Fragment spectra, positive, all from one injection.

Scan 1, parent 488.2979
123.043:1 137.061:1 165.047:1 209.081:1[C11H13O4+] 229.157:1[C14H22NaO+] 313.109:1 319.244:1[C24H31+ (loss of C2H12NNaO6)] 337.250:1[C22H34NaO+ (loss of C4H9NO5)] 412.288:2 413.267:11[C24H38NaO4+ (loss of C2H5NO2)] 414.274:2[C24H39NaO4+•] 431.280:1[C26H39O5+ (loss of H4NNaO)] 470.289:8[C26H41NNaO5+ (loss of H2O)] 471.289:3 474.269:1 488.299:100[C26H43NNaO6+ (precursor)]
[M+Na]+ of C26H43NO6; probably glycocholic acid, CC(CCC(=O)NCC(=O)O)C1CCC2C3C(O)CC4CC(O)CCC4(C)C3CC(O)C12C or a near isomer. Class: Steroids and steroid derivatives. tR 4.8 min.
Ranked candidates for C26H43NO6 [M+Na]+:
glycocholic acid, CC(CCC(=O)NCC(=O)O)C1CCC2C3C(O)CC4CC(O)CCC4(C)C3CC(O)C12C 0.37
CC(CCC(=O)NCC(=O)O)C1CCC2C3CC(O)C4CC(O)CCC4(C)C3CC(O)C12C 0.11
CC(CCC(=O)NCC(=O)O)C1CCC2C3(O)CCC4CC(O)CCC4(C)C3CC(O)C12C 0.05
not listed 0.47

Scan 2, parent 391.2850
107.085:18 119.087:12[C9H11+] 131.084:13 133.102:12[C10H13+] 145.101:16[C11H13+] 147.116:20 157.101:12[C12H13+] 159.119:16 161.132:15[C12H17+] 187.148:10[C14H19+] 189.165:12[C14H21+] 199.150:12 201.165:12[C15H21+ (loss of C9H18O4)] 207.137:13 213.163:39 215.181:10[C16H23+ (loss of C8H16O4)] 247.171:12 255.209:12 273.187:16[C18H25O2+ (loss of C6H14O2)] 337.251:12 355.263:100[C24H35O2+ (loss of 2 H2O)] 356.264:37
C24H39O4+; most likely C24H38O4 as [M+H]+. No structure assigned. Class: Steroids and steroid derivatives. This scan alone may not settle the call. tR 5.2 min.
Ranked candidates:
CC(CCC(=O)O)C1CCC2C3CC(=O)C4CC(O)CCC4(C)C3CCC12C as [M+H]+ 0.14
3beta,7beta-Dihydroxychol-5-en-24-oic Acid, CC(CCC(=O)O)C1CCC2C3C(O)C=C4CC(O)CCC4(C)C3CCC12C as [M+H]+ 0.06
Muricholic acid, CC(CCC(=O)O)C1CCC2C3C(O)C(O)C4CC(O)CCC4(C)C3CCC12C as [M+H-H2O]+ 0.04
12alpha-hydroxy-3-oxo-5beta-cholan-24-oate, CC(CCC(=O)O)C1CCC2C3CCC4CC(=O)CCC4(C)C3CC(O)C12C as [M+H]+ 0.03
not listed 0.73

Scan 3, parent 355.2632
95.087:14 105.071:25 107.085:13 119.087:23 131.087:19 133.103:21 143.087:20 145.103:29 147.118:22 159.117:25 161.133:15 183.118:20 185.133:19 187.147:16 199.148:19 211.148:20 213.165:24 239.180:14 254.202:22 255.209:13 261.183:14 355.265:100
Ion formula C24H35O2+; adduct and structure open. tR 5.2 min.

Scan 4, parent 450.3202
109.102:12[C8H13+] 121.102:13[C9H13+] 133.102:13[C10H13+] 135.117:13[C10H15+] 147.118:10 149.133:12[C11H17+] 158.081:24[C7H12NO3+ (*C(C)CCC(=O)NCC(=O)O)] 159.116:11 161.133:16[C12H17+] 163.148:10[C12H19+] 175.148:17[C13H19+] 177.127:21 189.166:10 201.165:33[C15H21+] 215.180:25[C16H23+] 238.143:9 254.203:9 321.259:32[C24H33+ (loss of C2H11NO5)] 339.270:77[C24H35O+ (loss of C2H9NO4)] 340.273:13 414.300:100[C26H40NO3+ (loss of 2 H2O)] 415.304:39
Likely Glycoursodeoxycholic acid, CC(CCC(=O)NCC(=O)O)C1CCC2C3C(O)CC4CC(O)CCC4(C)C3CCC12C (C26H43NO5, [M+H]+). Class: Steroids and steroid derivatives. tR 5.3 min.
Ranked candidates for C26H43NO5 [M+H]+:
Glycoursodeoxycholic acid, CC(CCC(=O)NCC(=O)O)C1CCC2C3C(O)CC4CC(O)CCC4(C)C3CCC12C 0.83
glycodeoxycholic acid, CC(CCC(=O)NCC(=O)O)C1CCC2C3CCC4CC(O)CCC4(C)C3CC(O)C12C 0.03
not listed 0.14

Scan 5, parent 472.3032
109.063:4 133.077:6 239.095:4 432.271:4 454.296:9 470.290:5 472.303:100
Ion formula probably C26H43NNaO5+. tR 5.4 min.

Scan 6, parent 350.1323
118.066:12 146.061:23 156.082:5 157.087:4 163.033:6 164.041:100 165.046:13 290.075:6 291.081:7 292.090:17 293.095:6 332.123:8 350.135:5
By mass alone: 118.066 C8H8N+. Ranked ion formulas (unconfirmed): C19H22ClFNO2+ (score 0.43, explains 69%). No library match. tR 5.4 min.

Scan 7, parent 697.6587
123.041:12[C5H8NaO2+] 124.048:5 164.080:6 181.083:13 197.079:10 209.078:5 221.118:5 235.127:5 237.102:7 255.118:6 267.121:8 295.150:7 329.157:6 335.179:5 337.169:5 343.171:5 360.323:100[C22H43NNaO+] 361.330:24 369.195:7 381.180:6 397.184:6 695.419:5
Ion formula C44H86N2NaO2+; adduct and structure open. This scan alone may not settle the call. tR 9.2 min.

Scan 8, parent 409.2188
123.042:25[C5H8NaO2+] 137.058:14[C6H10NaO2+] 163.073:22[C8H12NaO2+] 177.089:28[C9H14NaO2+] 179.068:54[C8H12NaO3+] 179.105:38[C9H16NaO2+] 181.083:24[C8H14NaO3+] 193.087:17[C11H13O3+] 195.098:31 209.079:25[C9H14NaO4+] 221.116:15[C11H18NaO3+ (loss of C9H16O4)] 223.095:29[C10H16NaO4+ (loss of C10H18O3)] 235.129:19 237.109:100 238.114:18 251.124:19 291.157:19[C15H24NaO4+ (loss of C5H10O3)] 333.162:14 349.163:32[C17H26NaO6+ (loss of C3H8O)] 351.174:30 407.201:30 409.219:49[C20H34NaO7+ (precursor)]
Ion formula probably C20H34NaO7+. This scan alone may not settle the call. tR 10.8 min.

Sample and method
Sample origin: Rhinoceros unicornis
Instrument: maXis
Preparation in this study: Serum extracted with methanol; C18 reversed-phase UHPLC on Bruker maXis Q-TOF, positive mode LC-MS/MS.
Treatment: undigested
Material: serum
Extract: methanol
Project: SD Zoo - Rhino serum - 2020
Repository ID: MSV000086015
